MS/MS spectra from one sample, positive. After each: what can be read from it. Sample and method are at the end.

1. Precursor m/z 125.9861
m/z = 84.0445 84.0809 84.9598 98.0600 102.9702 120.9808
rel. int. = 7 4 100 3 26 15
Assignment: Reads as calcium adduct ion (CaC3H4NO2+). Confidence 0.65. Observed at 59 s.

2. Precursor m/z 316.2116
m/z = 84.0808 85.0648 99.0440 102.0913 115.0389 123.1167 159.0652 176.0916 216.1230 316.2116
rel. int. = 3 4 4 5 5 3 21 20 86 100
ion = - [C5H9O+] [C5H7O2+] [C5H12NO+] [C5H7O3+] - [C7H11O4+] [C7H14NO4+] [C10H18NO4+] [precursor]
Assignment: [M+H]+ of C16H29NO5; best candidate, uncertain: COC(=O)CCC(=O)OCCN1C(C)(C)CC(O)CC1(C)C. Confidence 0.66. Observed at 60 s.
Candidates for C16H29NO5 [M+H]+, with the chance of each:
COC(=O)CCC(=O)OCCN1C(C)(C)CC(O)CC1(C)C (0.66)
C=C(CC(=O)OC)OOCCN1C(C)(C)CC(O)CC1(C)C (0.06)
COC(=O)CCC(=O)OCCN1C(C)(C)CCC(O)C1(C)C (0.03)
something else (0.25)

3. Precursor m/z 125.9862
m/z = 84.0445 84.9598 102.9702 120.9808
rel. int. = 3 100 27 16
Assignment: Reads as calcium adduct ion (CaC3H4NO2+). Confidence 0.65. Observed at 66 s.

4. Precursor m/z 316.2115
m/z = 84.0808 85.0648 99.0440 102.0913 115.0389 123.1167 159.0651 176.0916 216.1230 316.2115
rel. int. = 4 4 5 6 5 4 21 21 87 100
ion = [C5H10N+] [C5H9O+] [C5H7O2+] [C5H12NO+] [C5H7O3+] [C9H15+] [C7H11O4+] [C7H14NO4+] [C10H18NO4+] [precursor]
Assignment: [M+H]+ of C16H29NO5; best candidate, uncertain: COC(=O)CCC(=O)OCCN1C(C)(C)CC(O)CC1(C)C. Confidence 0.66. Observed at 67 s.
Candidates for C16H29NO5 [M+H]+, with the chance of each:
COC(=O)CCC(=O)OCCN1C(C)(C)CC(O)CC1(C)C (0.66)
C=C(CC(=O)OC)OOCCN1C(C)(C)CC(O)CC1(C)C (0.06)
COC(=O)CCC(=O)OCCN1C(C)(C)CCC(O)C1(C)C (0.03)
something else (0.25)

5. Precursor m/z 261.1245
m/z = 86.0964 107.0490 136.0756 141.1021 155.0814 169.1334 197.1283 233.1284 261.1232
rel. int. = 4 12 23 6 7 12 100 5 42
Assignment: C14H17N2O3+; most likely C14H16N2O3 as [M+H]+. No structure assigned. Observed at 70 s.

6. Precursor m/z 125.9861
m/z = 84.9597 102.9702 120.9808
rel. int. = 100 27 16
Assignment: Reads as calcium adduct ion (CaC3H4NO2+). Confidence 0.65. Observed at 72 s.

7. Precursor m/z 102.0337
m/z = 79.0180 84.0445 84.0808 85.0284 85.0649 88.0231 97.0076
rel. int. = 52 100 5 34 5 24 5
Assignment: Not annotated. Observed at 72 s.

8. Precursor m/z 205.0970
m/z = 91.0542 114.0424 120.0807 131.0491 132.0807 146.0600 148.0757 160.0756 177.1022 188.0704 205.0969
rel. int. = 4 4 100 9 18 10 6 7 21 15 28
ion = [C7H7+] - [C8H10N+ (C3H3NO2 lost)] [C9H7O+ (C2H6N2O lost)] [C9H10N+ (C2H3NO2 lost)] [C9H8NO+ (C2H5NO lost)] [C9H10NO+ (C2H3NO lost)] [C10H10NO+ (CH3NO lost)] [C10H13N2O+ (CO lost)] [C11H10NO2+ (NH3 lost)] [precursor]
Assignment: [M+H]+ of C11H12N2O2; a weak lead is O=C1CNC(=O)C(Cc2ccccc2)N1 or something close to it. Confidence 0.57. Observed at 72 s.
Candidates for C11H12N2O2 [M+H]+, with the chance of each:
O=C1CNC(=O)C(Cc2ccccc2)N1 (0.57)
something else (0.43)

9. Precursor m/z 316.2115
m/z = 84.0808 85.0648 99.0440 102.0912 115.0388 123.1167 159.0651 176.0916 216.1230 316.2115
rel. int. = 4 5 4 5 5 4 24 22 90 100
ion = [C5H10N+] [C5H9O+] [C5H7O2+] [C5H12NO+] [C5H7O3+] [C9H15+] [C7H11O4+] [C7H14NO4+] [C10H18NO4+] [precursor]
Assignment: [M+H]+ of C16H29NO5; best candidate, uncertain: COC(=O)CCC(=O)OCCN1C(C)(C)CC(O)CC1(C)C. Confidence 0.66. Observed at 73 s.
Candidates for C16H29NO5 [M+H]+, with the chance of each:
COC(=O)CCC(=O)OCCN1C(C)(C)CC(O)CC1(C)C (0.66)
C=C(CC(=O)OC)OOCCN1C(C)(C)CC(O)CC1(C)C (0.06)
COC(=O)CCC(=O)OCCN1C(C)(C)CCC(O)C1(C)C (0.03)
something else (0.25)

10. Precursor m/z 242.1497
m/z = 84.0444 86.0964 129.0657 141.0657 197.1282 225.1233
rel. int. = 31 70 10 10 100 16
ion = [C4H6NO+] [C5H12N+] [C5H9N2O2+] [C6H9N2O2+] [C10H17N2O2+ (CH3NO lost)] [C11H17N2O3+ (NH3 lost)]
Assignment: [M+H]+ of C11H19N3O3; a weak lead is CC(C)CC1NC(=O)C(CCC(N)=O)NC1=O or something close to it. Likely class: Carboxylic acids and derivatives. Confidence 0.63. Observed at 75 s.
Candidates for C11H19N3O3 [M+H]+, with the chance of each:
CC(C)CC1NC(=O)C(CCC(N)=O)NC1=O (0.63)
3-(5-butan-2-yl-3,6-dioxopiperazin-2-yl)propanamide, CCC(C)C1NC(=O)C(CCC(N)=O)NC1=O (in silico) (0.03)
something else (0.34)

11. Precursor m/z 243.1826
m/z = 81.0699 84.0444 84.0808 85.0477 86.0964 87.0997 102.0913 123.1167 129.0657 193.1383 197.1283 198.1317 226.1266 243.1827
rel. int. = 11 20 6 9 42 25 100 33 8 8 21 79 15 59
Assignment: Fragments with one fitting formula: 129.0657 C5H9N2O2+, 123.1167 C9H15+, 102.0913 C5H12NO+, 86.0964 C5H12N+, 84.0808 C5H10N+, 84.0444 C4H6NO+, 81.0699 C6H9+. Possible markers: 86.0964 (leucine or isoleucine immonium), 84.0444 (glutamate or glutamine fragment). Observed at 78 s.

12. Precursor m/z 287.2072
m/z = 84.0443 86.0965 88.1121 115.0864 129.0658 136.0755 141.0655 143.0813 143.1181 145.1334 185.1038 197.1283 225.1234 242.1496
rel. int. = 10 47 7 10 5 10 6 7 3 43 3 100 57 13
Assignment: Candidate ion formulas, none certain: C13H27N4O3+ 0.47. Mass differences fit C2H7N to 242.1496. Fragments with one fitting formula: 145.1334 C7H17N2O+, 143.0813 C6H11N2O2+, 141.0655 C6H9N2O2+, 129.0658 C5H9N2O2+, 115.0864 C5H11N2O+, 88.1121 C5H14N+, 86.0965 C5H12N+, 84.0443 C4H6NO+. Possible markers: 86.0965 (leucine or isoleucine immonium). Observed at 78 s.

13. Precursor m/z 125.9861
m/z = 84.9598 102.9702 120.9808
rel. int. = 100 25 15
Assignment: Reads as calcium adduct ion (CaC3H4NO2+). Confidence 0.65. Observed at 78 s.

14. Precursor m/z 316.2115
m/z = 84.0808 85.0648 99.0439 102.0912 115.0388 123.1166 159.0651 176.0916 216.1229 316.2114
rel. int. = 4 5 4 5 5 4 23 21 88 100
ion = [C5H10N+] [C5H9O+] [C5H7O2+] [C5H12NO+] [C5H7O3+] [C9H15+] [C7H11O4+] [C7H14NO4+] [C10H18NO4+] [precursor]
Assignment: [M+H]+ of C16H29NO5; best candidate, uncertain: COC(=O)CCC(=O)OCCN1C(C)(C)CC(O)CC1(C)C. Confidence 0.66. Observed at 79 s.
Candidates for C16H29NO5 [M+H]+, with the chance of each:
COC(=O)CCC(=O)OCCN1C(C)(C)CC(O)CC1(C)C (0.66)
C=C(CC(=O)OC)OOCCN1C(C)(C)CC(O)CC1(C)C (0.06)
COC(=O)CCC(=O)OCCN1C(C)(C)CCC(O)C1(C)C (0.03)
something else (0.25)

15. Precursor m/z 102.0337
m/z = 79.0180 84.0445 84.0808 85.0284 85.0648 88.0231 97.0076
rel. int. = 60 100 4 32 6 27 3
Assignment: Unassigned. Observed at 79 s.

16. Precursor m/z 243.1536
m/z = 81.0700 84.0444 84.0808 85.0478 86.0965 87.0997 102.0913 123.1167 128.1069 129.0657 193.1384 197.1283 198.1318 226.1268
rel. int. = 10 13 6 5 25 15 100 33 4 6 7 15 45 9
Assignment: Mass differences fit CH3NO to 198.1318. Fragments with one fitting formula: 123.1167 C9H15+, 102.0913 C5H12NO+, 86.0965 C5H12N+, 84.0808 C5H10N+, 84.0444 C4H6NO+, 81.0700 C6H9+. Possible markers: 86.0965 (leucine or isoleucine immonium). Observed at 80 s.

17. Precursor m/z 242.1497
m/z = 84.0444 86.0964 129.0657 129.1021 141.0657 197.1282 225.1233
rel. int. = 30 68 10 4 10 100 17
ion = [C4H6NO+] [C5H12N+] [C5H9N2O2+] [C6H13N2O+] [C6H9N2O2+] [C10H17N2O2+ (CH3NO lost)] [C11H17N2O3+ (NH3 lost)]
Assignment: [M+H]+ of C11H19N3O3; a weak lead is CC(C)CC1NC(=O)C(CCC(N)=O)NC1=O or something close to it. Likely class: Carboxylic acids and derivatives. Confidence 0.63. Observed at 81 s.
Candidates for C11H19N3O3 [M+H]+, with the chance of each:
CC(C)CC1NC(=O)C(CCC(N)=O)NC1=O (0.63)
3-(5-butan-2-yl-3,6-dioxopiperazin-2-yl)propanamide, CCC(C)C1NC(=O)C(CCC(N)=O)NC1=O (in silico) (0.03)
something else (0.34)

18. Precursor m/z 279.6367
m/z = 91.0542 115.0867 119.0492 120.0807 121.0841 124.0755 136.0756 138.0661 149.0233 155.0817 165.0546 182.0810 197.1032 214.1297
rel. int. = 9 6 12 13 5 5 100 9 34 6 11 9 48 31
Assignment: Unknown. Observed at 82 s.

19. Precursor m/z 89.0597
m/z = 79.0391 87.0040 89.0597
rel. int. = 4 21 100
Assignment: The ion is C4H9O2+. A better scan would help confirm this. Observed at 82 s.

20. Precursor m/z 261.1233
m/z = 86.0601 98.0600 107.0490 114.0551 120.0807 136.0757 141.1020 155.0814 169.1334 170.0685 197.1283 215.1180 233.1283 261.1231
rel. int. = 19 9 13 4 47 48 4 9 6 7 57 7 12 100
ion = [C4H8NO+] [C5H8NO+] [C7H7O+] [C5H8NO2+] [C8H10N+] [C8H10NO+] [C7H13N2O+] [C7H11N2O2+] - [C7H10N2O3+•] - [C13H15N2O+ (CH2O2 lost)] [C13H17N2O2+ (CO lost)] [precursor]
Assignment: Ion formula probably C14H17N2O3+. Confidence 0.80. Observed at 83 s.

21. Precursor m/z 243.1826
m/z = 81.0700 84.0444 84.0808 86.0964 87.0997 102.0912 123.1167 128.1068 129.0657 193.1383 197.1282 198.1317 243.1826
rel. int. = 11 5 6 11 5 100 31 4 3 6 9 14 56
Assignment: Fragments with one fitting formula: 123.1167 C9H15+, 102.0912 C5H12NO+, 86.0964 C5H12N+, 84.0808 C5H10N+, 84.0444 C4H6NO+, 81.0700 C6H9+. Observed at 83 s.

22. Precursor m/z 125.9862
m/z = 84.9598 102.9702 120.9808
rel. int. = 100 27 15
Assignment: Reads as calcium adduct ion (CaC3H4NO2+). Confidence 0.65. Observed at 85 s.

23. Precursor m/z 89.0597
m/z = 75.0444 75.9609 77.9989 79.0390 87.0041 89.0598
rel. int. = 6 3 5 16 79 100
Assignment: Ion formula probably C4H9O2+. A better scan would help confirm this. Observed at 88 s.

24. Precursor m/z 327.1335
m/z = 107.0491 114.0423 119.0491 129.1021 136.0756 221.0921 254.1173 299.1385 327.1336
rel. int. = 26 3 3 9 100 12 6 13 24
ion = [C7H7O+] - - [C6H13N2O+] [C8H10NO+] [C11H13N2O3+] [C16H16NO2+ (C2H3NO2 lost)] [C17H19N2O3+ (CO lost)] [precursor]
Assignment: Likely O=C1NC(Cc2ccc(O)cc2)C(=O)NC1Cc1ccc(O)cc1 or a close isomer (C18H18N2O4, [M+H]+). Likely class: Carboxylic acids and derivatives. Confidence 0.79. Observed at 88 s.
Candidates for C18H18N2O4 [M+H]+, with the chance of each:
O=C1NC(Cc2ccc(O)cc2)C(=O)NC1Cc1ccc(O)cc1 (0.79)
something else (0.21)

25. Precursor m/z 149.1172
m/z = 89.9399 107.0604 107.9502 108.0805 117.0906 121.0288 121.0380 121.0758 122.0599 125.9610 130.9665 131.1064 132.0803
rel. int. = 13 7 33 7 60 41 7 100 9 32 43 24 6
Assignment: Mass differences fit H2O to 131.1064, CH4O to 117.0906. Observed at 91 s.

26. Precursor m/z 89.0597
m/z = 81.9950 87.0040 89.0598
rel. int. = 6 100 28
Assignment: Ion formula probably C4H9O2+. A better scan would help confirm this. Observed at 94 s.

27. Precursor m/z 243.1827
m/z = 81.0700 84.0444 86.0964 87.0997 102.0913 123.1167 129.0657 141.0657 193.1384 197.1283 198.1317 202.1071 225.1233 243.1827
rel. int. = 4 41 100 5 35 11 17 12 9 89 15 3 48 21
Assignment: Fragments with one fitting formula: 141.0657 C6H9N2O2+, 129.0657 C5H9N2O2+, 123.1167 C9H15+, 102.0913 C5H12NO+, 86.0964 C5H12N+, 84.0444 C4H6NO+. Possible markers: 86.0964 (leucine or isoleucine immonium), 84.0444 (glutamate or glutamine fragment). Observed at 95 s.

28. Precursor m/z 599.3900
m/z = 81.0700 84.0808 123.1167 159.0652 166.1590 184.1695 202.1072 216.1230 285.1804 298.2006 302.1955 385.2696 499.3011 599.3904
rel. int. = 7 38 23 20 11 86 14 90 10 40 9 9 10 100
ion = [C6H9+] [C5H10N+] [C9H15+] [C7H11O4+] [C11H20N+] [C11H22NO+] [C9H16NO4+] [C10H18NO4+] [C14H25N2O4+] [C16H28NO4+] [C15H28NO5+] [C20H37N2O5+] [C25H43N2O8+] [precursor]
Assignment: Ion formula probably C31H55N2O9+. Confidence 0.67. Observed at 115 s.

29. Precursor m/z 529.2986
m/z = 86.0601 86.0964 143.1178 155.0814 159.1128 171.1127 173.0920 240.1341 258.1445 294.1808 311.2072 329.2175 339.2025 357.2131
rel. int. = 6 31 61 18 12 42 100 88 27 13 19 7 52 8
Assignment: Fragments with one fitting formula: 173.0920 C7H13N2O3+, 159.1128 C7H15N2O2+, 155.0814 C7H11N2O2+, 143.1178 C7H15N2O+, 86.0964 C5H12N+, 86.0601 C4H8NO+. Possible markers: 86.0964 (leucine or isoleucine immonium). Observed at 116 s.

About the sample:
Source: Homo sapiens
Mass spectrometer: Q Exactive
Preparation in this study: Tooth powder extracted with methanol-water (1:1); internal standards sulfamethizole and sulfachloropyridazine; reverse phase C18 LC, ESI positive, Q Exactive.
Material: tooth powder
Extract: methanol-water (1:1)
Method: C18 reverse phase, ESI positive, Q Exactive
Clinical group: no disease reported
Dataset: phase2 1000 teeth
